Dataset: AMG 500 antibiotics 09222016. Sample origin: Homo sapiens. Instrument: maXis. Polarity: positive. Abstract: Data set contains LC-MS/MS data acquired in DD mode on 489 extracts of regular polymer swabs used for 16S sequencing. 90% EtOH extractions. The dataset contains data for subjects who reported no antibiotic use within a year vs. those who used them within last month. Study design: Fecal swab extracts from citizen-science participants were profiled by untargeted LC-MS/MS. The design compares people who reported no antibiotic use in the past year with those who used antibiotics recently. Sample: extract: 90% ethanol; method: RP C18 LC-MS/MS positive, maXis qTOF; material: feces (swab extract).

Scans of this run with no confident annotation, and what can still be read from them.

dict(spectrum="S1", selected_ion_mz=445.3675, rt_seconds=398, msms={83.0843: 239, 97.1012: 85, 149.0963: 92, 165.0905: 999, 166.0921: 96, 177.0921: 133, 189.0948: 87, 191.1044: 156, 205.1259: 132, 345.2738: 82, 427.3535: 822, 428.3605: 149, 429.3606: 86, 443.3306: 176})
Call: Composition C29H49O3+; not identified further. This scan alone may not settle the call.

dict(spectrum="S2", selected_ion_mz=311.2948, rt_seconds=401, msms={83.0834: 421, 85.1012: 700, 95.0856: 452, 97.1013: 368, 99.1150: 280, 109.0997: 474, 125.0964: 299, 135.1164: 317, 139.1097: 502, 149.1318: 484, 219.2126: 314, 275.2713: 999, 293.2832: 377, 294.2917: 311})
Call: Neutral losses: H2O to 293.2832. Main product ions: 293.2832 C20H37O+, 149.1318 C11H17+, 95.0856 C7H11+, 85.1012 C6H13+. Composition C20H39O2+; not identified further. May be an in-source fragment.

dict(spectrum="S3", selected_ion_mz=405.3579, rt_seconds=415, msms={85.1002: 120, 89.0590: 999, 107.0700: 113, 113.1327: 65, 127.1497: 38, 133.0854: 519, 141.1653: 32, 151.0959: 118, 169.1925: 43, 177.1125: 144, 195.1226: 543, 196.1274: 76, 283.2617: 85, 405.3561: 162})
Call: [M+H]+ of C23H48O5; a weak lead is 2-[2-[2-(2-pentadecoxyethoxy)ethoxy]ethoxy]ethanol, CCCCCCCCCCCCCCCOCCOCCOCCOCCO or something close to it. Class: Organooxygen compounds. Confidence 0.68.
Chance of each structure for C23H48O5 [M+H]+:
  2-[2-[2-(2-pentadecoxyethoxy)ethoxy]ethoxy]ethanol, CCCCCCCCCCCCCCCOCCOCCOCCOCCO 0.68
  something else 0.32

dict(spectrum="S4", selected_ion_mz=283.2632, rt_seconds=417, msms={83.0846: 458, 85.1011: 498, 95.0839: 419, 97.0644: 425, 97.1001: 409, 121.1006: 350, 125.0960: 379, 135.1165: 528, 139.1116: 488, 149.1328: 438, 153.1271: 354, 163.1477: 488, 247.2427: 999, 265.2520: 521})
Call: Neutral losses: H2O to 265.2520. Composition C18H35O2+; not identified further. May be an in-source fragment. Confidence 1.00.

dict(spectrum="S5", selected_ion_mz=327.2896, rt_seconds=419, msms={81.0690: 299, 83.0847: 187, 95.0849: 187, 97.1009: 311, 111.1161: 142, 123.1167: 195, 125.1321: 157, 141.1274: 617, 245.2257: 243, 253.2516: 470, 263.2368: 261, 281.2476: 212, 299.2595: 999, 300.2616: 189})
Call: Neutral losses: C2H6O to 281.2476. C20H39O3+; most likely C20H38O3 as [M+H]+. No structure assigned. Confidence 0.98.
Chance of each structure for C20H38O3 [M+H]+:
  ethyl 10-oxooctadecanoate, CCCCCCCCC(=O)CCCCCCCCC(=O)OCC 0.25
  something else 0.75

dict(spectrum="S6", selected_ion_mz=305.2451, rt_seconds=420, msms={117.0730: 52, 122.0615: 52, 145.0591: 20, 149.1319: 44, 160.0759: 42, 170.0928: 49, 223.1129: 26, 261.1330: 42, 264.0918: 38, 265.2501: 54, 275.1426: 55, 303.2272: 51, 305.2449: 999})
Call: Composition C18H34NaO2+; not identified further. Another ion of the same compound would help confirm this.

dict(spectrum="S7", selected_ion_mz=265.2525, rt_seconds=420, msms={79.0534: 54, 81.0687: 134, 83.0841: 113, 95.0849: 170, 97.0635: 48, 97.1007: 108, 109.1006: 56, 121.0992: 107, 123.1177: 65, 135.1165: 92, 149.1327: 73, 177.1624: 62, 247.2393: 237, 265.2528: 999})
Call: Composition C18H33O+; not identified further. Class: Fatty Acyls. Confidence 1.00.

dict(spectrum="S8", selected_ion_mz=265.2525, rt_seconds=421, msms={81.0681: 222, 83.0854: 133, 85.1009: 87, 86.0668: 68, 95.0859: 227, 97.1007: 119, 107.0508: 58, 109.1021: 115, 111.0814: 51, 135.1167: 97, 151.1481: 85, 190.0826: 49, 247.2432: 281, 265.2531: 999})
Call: Fragments: 135.1167 C10H15+, 97.1007 C7H13+, 95.0859 C7H11+, 83.0854 C6H11+. Composition C18H33O+; not identified further.
